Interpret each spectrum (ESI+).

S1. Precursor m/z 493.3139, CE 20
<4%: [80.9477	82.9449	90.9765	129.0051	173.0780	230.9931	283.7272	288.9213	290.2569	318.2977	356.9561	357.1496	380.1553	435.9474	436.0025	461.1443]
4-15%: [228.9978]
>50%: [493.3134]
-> Ion formula C26H46NaO7+; adduct and structure open. This scan alone may not settle the call.

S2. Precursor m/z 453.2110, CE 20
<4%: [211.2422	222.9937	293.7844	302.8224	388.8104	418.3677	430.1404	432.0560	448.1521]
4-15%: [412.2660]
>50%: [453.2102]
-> Best ion formula, uncertain: C18H38KO10+. This ion alone may not settle the call.

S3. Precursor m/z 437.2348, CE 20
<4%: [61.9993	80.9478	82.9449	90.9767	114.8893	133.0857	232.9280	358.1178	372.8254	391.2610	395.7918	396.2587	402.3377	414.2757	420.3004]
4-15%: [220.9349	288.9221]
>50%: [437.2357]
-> Ion formula C18H38NaO10+; adduct and structure open. This ion alone may not settle the call.

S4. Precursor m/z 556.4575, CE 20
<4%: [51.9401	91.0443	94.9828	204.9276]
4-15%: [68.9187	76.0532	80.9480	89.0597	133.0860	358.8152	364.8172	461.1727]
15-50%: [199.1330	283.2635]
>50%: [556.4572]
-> Fragments with one fitting formula: 133.0860 C6H13O3+, 89.0597 C4H9O2+.

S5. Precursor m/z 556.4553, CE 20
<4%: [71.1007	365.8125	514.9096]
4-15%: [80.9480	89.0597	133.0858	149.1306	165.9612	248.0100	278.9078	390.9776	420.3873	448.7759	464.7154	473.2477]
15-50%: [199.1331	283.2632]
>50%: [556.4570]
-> Fragments with one fitting formula: 133.0858 C6H13O3+, 89.0597 C4H9O2+.

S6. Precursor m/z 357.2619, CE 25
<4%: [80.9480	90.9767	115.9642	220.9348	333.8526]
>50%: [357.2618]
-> Best ion formula, uncertain: C18H38NaO5+. This ion alone may not settle the call.

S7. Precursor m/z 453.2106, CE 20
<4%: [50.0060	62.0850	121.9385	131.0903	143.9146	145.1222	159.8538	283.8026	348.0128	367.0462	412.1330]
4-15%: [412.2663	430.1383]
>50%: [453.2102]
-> Best ion formula, uncertain: C18H38KO10+. This ion alone may not settle the call.

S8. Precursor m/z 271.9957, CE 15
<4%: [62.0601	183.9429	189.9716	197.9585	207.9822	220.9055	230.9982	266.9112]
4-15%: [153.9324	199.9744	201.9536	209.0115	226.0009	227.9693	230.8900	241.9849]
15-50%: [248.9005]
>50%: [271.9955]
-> Likely inorganic or metal-containing ion. Estimated probability 0.80.

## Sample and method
Species named by the depositors: Homo sapiens
Title: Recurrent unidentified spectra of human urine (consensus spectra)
